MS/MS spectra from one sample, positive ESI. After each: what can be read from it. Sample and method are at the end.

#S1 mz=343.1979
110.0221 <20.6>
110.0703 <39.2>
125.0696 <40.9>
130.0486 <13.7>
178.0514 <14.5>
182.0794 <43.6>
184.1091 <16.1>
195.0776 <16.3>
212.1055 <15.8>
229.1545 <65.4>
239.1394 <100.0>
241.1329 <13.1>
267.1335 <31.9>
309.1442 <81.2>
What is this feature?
Ion C15H27N4O5+, likely [M+H]+ of C15H26N4O5; structure open. Confidence 0.88. Eluted at 115 s.
Peak formulas, by exact mass: 267.1335 = C13H19N2O4+ (C2H8N2O lost); 239.1394 = C12H19N2O3+; 229.1545 = C11H21N2O3+; 212.1055 = C14H14NO+; 182.0794 = C9H12NO3+; 130.0486 = C5H8NO3+; 125.0696 = C6H9N2O+; 110.0703 = C5H8N3+; 110.0221 = C5H4NO2+

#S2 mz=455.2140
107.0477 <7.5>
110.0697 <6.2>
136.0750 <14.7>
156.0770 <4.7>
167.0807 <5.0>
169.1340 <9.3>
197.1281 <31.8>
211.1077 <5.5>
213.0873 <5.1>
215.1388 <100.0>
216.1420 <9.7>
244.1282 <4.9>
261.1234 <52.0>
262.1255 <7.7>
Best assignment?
Ion C20H31N4O8+, likely [M+H]+ of C20H30N4O8; structure open. Confidence 0.87. Eluted at 129 s.
Peak formulas, by exact mass: 244.1282 = C10H18N3O4+; 215.1388 = C10H19N2O3+; 211.1077 = C10H15N2O3+; 197.1281 = C10H17N2O2+; 169.1340 = C9H17N2O+; 167.0807 = C8H11N2O2+; 156.0770 = C6H10N3O2+; 136.0750 = C8H10NO+; 110.0697 = C5H8N3+; 107.0477 = C7H7O+
Chance of each structure for C20H30N4O8 [M+H]+: CC(C)C(NC(=O)C1CCCN1C(=O)C(CCC(=O)O)NC(=O)C1CCC(=O)N1)C(=O)O (in silico), p=0.13; none of these, p=0.87

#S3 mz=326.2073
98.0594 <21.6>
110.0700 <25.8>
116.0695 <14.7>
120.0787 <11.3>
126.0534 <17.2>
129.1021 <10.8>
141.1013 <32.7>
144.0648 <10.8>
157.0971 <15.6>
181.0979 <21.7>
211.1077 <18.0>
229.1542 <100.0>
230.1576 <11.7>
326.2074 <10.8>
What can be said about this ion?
Small ions: 116.0695 C5H10NO2+. No formula scored well. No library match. Eluted at 200 s.

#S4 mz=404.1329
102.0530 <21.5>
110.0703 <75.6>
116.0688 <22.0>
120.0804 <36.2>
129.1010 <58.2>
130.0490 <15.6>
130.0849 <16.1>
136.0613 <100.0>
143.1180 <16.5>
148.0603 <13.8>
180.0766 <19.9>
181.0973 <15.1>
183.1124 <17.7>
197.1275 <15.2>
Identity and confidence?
Small ions: 116.0688 C5H10NO2+, 102.0530 C4H8NO2+. No formula scored well. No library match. Eluted at 220 s.

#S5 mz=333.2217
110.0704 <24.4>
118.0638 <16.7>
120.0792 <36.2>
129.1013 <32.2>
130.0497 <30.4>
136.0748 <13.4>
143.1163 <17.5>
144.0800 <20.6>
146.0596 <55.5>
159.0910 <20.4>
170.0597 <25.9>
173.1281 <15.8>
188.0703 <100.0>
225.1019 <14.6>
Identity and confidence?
No formula scored well. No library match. Eluted at 227 s.

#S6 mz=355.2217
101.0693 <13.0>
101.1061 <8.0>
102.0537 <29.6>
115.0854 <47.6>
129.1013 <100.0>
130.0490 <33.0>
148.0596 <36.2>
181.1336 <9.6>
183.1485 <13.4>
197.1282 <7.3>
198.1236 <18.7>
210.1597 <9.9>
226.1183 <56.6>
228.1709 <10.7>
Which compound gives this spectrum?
Small ions: 115.0854 C5H11N2O+, 102.0537 C4H8NO2+, 101.1061 C5H13N2+, 101.0693 C4H9N2O+. No formula scored well. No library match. Eluted at 233 s.

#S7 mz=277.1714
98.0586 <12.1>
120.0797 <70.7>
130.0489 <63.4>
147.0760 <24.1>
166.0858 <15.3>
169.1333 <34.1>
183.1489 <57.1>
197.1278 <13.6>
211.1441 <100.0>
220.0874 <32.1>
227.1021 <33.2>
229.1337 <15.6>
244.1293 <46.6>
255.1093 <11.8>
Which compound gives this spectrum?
No formula scored well. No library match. Eluted at 258 s.

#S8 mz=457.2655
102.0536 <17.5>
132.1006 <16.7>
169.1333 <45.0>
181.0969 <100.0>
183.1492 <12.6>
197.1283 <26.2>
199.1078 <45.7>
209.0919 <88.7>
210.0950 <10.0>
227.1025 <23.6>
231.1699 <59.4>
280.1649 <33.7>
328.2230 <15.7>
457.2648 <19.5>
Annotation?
Ion C21H37N4O7+, likely [M+H]+ of C21H36N4O7; structure open. This scan alone may not settle the call. Confidence 0.92. Eluted at 267 s.
Peak formulas, by exact mass: 457.2648 = precursor; 328.2230 = C16H30N3O4+; 231.1699 = C11H23N2O3+; 227.1025 = C10H15N2O4+; 209.0919 = C10H13N2O3+; 199.1078 = C9H15N2O3+; 197.1283 = C10H17N2O2+; 183.1492 = C10H19N2O+; 181.0969 = C9H13N2O2+; 169.1333 = C9H17N2O+; 132.1006 = C6H14NO2+; 102.0536 = C4H8NO2+
Chance of each structure for C21H36N4O7 [M+H]+: CC(C)CC(NC(=O)C(NC(=O)C1CCCN1C(=O)C(N)CCC(=O)O)C(C)C)C(=O)O (in silico), p=0.05; CCC(C)C(NC(=O)C(NC(=O)C1CCCN1C(=O)C(N)CCC(=O)O)C(C)C)C(=O)O (in silico), p=0.05; none of these, p=0.90

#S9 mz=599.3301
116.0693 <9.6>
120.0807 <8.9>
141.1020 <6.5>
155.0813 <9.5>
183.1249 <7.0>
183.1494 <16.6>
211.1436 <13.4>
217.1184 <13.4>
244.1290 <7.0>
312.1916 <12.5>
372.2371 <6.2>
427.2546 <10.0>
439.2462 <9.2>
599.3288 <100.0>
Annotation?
Ion C29H43N8O6+, likely [M+H]+ of C29H42N8O6; structure open. This scan alone may not settle the call. Confidence 0.84. Eluted at 270 s.
Peak formulas, by exact mass: 599.3288 = precursor; 211.1436 = C11H19N2O2+; 183.1494 = C10H19N2O+; 155.0813 = C7H11N2O2+; 141.1020 = C7H13N2O+; 116.0693 = C5H10NO2+

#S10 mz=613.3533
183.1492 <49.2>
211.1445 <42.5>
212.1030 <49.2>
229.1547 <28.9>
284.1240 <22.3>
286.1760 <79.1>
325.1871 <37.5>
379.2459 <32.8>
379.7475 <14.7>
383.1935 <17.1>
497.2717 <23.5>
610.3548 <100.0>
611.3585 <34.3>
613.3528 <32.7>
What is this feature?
Ion C28H49N6O9+, likely [M+H]+ of C28H48N6O9; structure open. This scan alone may not settle the call. Confidence 0.84. Eluted at 280 s.
Peak formulas, by exact mass: 613.3528 = precursor; 383.1935 = C17H27N4O6+; 212.1030 = C9H14N3O3+; 183.1492 = C10H19N2O+

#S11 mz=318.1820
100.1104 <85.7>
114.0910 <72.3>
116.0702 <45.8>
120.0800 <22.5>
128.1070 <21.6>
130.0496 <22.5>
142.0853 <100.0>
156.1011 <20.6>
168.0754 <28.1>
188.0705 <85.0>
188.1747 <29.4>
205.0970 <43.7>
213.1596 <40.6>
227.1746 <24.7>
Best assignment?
Small ions: 116.0702 C5H10NO2+, 100.1104 C6H14N+. No formula scored well. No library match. Eluted at 307 s.

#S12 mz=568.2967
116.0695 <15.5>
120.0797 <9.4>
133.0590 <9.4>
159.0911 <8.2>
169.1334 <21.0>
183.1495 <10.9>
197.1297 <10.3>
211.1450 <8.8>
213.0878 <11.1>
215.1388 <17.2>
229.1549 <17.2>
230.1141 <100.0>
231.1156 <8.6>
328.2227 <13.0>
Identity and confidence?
Ion C26H42N5O9+, likely [M+H]+ of C26H41N5O9; structure open. This scan alone may not settle the call. Confidence 0.73. Eluted at 313 s.
Peak formulas, by exact mass: 215.1388 = C10H19N2O3+; 197.1297 = C15H17+; 183.1495 = C10H19N2O+; 169.1334 = C9H17N2O+; 159.0911 = C10H11N2+; 133.0590 = C4H9N2O3+; 116.0695 = C5H10NO2+

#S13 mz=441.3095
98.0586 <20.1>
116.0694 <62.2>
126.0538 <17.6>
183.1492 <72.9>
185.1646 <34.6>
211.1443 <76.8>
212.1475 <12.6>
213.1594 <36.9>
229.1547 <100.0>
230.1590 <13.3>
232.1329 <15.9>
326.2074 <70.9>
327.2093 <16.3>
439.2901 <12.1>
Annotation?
Best ion formula, uncertain: C22H41N4O5+. This scan alone may not settle the call. Confidence 0.75. Eluted at 316 s.
Peak formulas, by exact mass: 232.1329 = C14H18NO2+; 213.1594 = C11H21N2O2+; 211.1443 = C11H19N2O2+; 185.1646 = C10H21N2O+; 183.1492 = C10H19N2O+; 126.0538 = C6H8NO2+; 116.0694 = C5H10NO2+; 98.0586 = C5H8NO+

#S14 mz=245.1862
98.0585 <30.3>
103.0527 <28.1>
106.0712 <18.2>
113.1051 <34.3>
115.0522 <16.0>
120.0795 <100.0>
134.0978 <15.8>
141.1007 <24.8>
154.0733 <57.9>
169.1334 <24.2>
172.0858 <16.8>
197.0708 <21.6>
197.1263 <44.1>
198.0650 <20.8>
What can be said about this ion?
Small ions: 113.1051 C6H13N2+. No formula scored well. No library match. Eluted at 318 s.

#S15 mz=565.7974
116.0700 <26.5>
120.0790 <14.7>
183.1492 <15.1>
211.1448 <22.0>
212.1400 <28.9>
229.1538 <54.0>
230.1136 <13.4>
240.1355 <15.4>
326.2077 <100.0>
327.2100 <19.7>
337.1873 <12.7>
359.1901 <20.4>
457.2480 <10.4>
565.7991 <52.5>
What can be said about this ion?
Small ions: 116.0700 C5H10NO2+. No formula scored well. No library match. Eluted at 322 s.

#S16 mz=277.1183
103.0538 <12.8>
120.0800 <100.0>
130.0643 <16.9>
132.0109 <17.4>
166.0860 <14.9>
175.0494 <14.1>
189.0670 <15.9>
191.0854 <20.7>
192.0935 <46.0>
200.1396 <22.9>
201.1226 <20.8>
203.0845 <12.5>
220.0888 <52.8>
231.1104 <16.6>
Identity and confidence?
Candidate ion formulas, none certain: C11H21N2O4S+, score 0.09. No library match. Eluted at 323 s.

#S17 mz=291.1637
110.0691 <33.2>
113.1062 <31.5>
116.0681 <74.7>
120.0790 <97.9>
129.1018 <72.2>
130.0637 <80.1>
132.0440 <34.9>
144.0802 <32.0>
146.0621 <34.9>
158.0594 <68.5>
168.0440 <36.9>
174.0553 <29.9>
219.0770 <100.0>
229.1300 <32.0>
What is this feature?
Small ions: 116.0681 C5H10NO2+, 113.1062 C6H13N2+. No formula scored well. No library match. Eluted at 328 s.

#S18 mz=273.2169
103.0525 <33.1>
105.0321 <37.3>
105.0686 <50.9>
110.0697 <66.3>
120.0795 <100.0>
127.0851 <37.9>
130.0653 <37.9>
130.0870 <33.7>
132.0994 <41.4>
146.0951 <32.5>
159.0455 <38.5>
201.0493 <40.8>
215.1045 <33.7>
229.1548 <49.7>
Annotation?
No formula scored well. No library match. Eluted at 334 s.

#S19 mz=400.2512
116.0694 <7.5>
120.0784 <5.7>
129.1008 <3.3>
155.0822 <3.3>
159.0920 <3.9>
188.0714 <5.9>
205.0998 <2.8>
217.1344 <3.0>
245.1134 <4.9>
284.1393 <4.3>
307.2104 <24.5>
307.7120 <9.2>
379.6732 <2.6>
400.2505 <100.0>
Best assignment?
Reads as metal adduct ion. Confidence 0.58. Eluted at 336 s.

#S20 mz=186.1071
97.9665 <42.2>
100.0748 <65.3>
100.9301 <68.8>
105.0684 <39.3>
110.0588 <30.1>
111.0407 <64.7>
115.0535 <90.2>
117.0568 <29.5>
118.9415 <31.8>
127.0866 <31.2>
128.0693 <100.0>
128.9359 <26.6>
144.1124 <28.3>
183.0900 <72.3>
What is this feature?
No formula scored well. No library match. Eluted at 340 s.

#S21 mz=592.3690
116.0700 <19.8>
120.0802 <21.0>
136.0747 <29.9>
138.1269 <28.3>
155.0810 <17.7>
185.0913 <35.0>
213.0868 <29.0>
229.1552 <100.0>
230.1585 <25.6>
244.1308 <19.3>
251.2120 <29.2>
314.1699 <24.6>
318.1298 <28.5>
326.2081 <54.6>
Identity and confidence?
Small ions: 116.0700 C5H10NO2+. No formula scored well. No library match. Eluted at 344 s.

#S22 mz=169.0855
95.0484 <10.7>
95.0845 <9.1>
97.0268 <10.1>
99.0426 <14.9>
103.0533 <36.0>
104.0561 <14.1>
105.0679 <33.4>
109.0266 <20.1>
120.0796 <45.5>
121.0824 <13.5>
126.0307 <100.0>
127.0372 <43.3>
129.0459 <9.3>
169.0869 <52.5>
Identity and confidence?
No formula scored well. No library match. Eluted at 359 s.

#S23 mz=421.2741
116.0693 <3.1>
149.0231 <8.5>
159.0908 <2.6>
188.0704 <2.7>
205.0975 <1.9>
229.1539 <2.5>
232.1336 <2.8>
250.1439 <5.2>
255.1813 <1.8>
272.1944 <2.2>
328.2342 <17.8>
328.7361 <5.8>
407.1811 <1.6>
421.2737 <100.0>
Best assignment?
Small ions: 116.0693 C5H10NO2+. No formula scored well. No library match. Eluted at 368 s.

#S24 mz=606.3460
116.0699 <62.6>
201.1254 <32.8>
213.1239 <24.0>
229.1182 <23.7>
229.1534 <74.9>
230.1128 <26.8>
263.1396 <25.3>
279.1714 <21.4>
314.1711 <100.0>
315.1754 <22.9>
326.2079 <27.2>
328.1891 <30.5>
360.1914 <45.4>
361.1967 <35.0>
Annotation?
Small ions: 116.0699 C5H10NO2+. No formula scored well. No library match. Eluted at 372 s.

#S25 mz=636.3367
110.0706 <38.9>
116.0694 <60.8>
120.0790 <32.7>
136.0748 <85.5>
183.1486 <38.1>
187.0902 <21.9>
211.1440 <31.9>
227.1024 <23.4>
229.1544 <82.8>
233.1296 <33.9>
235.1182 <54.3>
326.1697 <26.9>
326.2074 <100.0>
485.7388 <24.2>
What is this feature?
Small ions: 116.0694 C5H10NO2+. No formula scored well. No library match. Eluted at 376 s.

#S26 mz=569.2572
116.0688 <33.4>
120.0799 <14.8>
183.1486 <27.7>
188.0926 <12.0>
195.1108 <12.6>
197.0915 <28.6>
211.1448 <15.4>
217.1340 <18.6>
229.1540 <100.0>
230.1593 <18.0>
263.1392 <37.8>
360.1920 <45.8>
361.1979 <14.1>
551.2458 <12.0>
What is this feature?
Best ion formula, uncertain: C27H38N4NaO8+. This ion alone may not settle the call. Confidence 0.56. Eluted at 376 s.
Peak formulas, by exact mass: 551.2458 = C27H36N4NaO7+ (H2O lost); 217.1340 = C13H17N2O+; 183.1486 = C10H19N2O+; 116.0688 = C5H10NO2+

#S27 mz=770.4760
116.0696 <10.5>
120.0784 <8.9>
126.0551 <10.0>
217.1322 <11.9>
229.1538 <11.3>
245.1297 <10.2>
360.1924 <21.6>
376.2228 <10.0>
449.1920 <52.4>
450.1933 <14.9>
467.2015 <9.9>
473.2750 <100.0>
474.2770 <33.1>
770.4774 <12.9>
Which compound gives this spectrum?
Ion C40H64N7O8+, likely [M+H]+ of C40H63N7O8; structure open. This scan alone may not settle the call. Confidence 0.83. Eluted at 393 s.
Peak formulas, by exact mass: 770.4774 = precursor; 229.1538 = C11H21N2O3+; 217.1322 = C13H17N2O+; 126.0551 = C6H8NO2+; 116.0696 = C5H10NO2+
Chance of each structure for C40H63N7O8 [M+H]+: CC(C)CC(NC(=O)C(Cc1ccccc1)NC(=O)C1CCCN1C(=O)C1CCCN1C(=O)C(NC(=O)C(NC(=O)C(N)C(C)C)C(C)C)C(C)C)C(=O)O (in silico), p=0.13; none of these, p=0.87

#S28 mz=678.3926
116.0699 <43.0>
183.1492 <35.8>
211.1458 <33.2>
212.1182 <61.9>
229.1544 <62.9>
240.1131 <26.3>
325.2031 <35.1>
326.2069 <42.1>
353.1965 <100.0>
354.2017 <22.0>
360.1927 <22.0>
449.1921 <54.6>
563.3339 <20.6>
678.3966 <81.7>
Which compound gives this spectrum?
Small ions: 116.0699 C5H10NO2+. No formula scored well. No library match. Eluted at 394 s.

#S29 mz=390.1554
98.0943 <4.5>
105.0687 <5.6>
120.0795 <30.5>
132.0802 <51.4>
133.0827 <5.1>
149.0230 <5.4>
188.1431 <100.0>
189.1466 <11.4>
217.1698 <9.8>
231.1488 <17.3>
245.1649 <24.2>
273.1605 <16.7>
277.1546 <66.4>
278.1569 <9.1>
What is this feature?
Best ion formula, uncertain: C20H24NO7+. This scan alone may not settle the call. Confidence 0.77. Eluted at 394 s.
Peak formulas, by exact mass: 188.1431 = C13H18N+; 149.0230 = C8H5O3+; 132.0802 = C9H10N+; 105.0687 = C8H9+; 98.0943 = C6H12N+
Chance of each structure for C20H23NO7 [M+H]+: AI-77-F, CC(C)CC(NC(=O)C(O)C1C=CC(=O)O1)C1Cc2cccc(O)c2C(=O)O1, p=0.37; none of these, p=0.63

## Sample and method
Organism: Photorhabdus or Xenorhabdus
MS platform: impact
Preparation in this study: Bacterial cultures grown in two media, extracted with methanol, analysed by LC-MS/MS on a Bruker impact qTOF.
Material: bacterial culture extract
Extract: methanol
Method: Bruker impact qTOF LC-MS/MS
Title: PhotoXeno Thai screen
Tags: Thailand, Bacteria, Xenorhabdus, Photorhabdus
